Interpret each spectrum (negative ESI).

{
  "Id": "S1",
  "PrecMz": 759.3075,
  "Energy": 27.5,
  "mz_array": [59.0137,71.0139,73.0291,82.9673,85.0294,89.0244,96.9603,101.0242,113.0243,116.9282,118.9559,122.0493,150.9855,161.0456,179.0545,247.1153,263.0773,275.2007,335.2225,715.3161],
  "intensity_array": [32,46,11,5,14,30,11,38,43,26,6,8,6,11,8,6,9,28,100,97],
  "ann": ["C2H3O2-","C3H3O2-","C3H5O2-","","C4H5O2-","C3H5O3-","","C4H5O3-","C5H5O3-","","","","","C6H9O5-","","","C10H15O8-","","C20H31O4-",""]
}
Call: Likely formula C35H52O18 ([M-H]-, ion C35H51O18-). (p = 0.81).

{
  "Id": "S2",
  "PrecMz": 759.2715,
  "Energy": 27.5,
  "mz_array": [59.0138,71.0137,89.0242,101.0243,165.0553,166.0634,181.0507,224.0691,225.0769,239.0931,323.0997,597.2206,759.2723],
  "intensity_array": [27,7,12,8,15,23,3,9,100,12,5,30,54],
  "ann": ["C2H3O2-","C3H3O2-","C3H5O3-","C4H5O3-","C9H9O3-","C9H10O3-•","","","C11H13O5-","C12H15O5-","C12H19O10-","C28H37O14- loss of C6H10O5","precursor"]
}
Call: Likely formula C34H48O19 ([M-H]-, ion C34H47O19-). (p = 0.86).

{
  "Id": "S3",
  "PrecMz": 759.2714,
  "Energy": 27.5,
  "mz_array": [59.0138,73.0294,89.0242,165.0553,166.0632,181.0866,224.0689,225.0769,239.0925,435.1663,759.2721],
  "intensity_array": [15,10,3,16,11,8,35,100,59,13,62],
  "ann": ["C2H3O2-","C3H5O2-","","C9H9O3-","C9H10O3-•","C10H13O3-","C11H12O5-•","C11H13O5-","C12H15O5-","C22H27O9-","precursor"]
}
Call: Likely formula C34H48O19 ([M-H]-, ion C34H47O19-). (p = 0.85).

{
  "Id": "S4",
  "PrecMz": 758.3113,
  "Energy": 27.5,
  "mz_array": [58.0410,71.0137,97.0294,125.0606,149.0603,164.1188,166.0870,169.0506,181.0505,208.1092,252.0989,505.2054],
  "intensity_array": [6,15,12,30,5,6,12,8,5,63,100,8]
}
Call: Fragments with one fitting formula: 125.0606 C7H9O2-, 97.0294 C5H5O2-, 71.0137 C3H3O2-.

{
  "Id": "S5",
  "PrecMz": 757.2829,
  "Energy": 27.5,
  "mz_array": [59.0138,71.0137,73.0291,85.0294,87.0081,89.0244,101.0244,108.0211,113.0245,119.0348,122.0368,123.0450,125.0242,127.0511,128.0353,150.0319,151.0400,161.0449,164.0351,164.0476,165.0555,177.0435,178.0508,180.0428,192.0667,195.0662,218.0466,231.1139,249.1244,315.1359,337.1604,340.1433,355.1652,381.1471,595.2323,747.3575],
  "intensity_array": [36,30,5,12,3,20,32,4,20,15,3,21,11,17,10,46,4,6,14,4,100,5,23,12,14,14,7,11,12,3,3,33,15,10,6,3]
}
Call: Fragments with one fitting formula: 128.0353 C5H6NO3-, 127.0511 C5H7N2O2-, 125.0242 C6H5O3-, 123.0450 C7H7O2-, 113.0245 C5H5O3-, 101.0244 C4H5O3-, 89.0244 C3H5O3-, 85.0294 C4H5O2-, 71.0137 C3H3O2-, 59.0138 C2H3O2-.

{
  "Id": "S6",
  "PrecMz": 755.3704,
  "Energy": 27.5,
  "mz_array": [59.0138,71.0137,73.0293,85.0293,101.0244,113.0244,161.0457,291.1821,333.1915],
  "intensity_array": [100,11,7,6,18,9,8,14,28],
  "ann": ["C2H3O2-","C3H3O2-","C3H5O2-","C4H5O2-","C4H5O3-","C5H5O3-","C6H9O5-","C14H27O6-","C16H29O7-"]
}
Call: Tentative composition C34H59O18-. (p = 0.78).

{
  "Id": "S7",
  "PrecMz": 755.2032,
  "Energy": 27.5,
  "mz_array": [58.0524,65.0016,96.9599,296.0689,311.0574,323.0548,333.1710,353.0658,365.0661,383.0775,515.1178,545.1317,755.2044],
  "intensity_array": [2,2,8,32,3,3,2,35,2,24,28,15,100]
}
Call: Likely formula C33H40O20 ([M-H]-, ion C33H39O20-).

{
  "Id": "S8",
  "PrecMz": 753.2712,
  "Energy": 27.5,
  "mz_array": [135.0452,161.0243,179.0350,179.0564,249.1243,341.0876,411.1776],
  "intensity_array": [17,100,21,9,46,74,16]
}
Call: Ranked ion formulas (unconfirmed): C34H45N2O17-, score 0.12.

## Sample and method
Species named by the depositors: Selaginella moellendorffii
MS platform: Q Exactive
Dataset: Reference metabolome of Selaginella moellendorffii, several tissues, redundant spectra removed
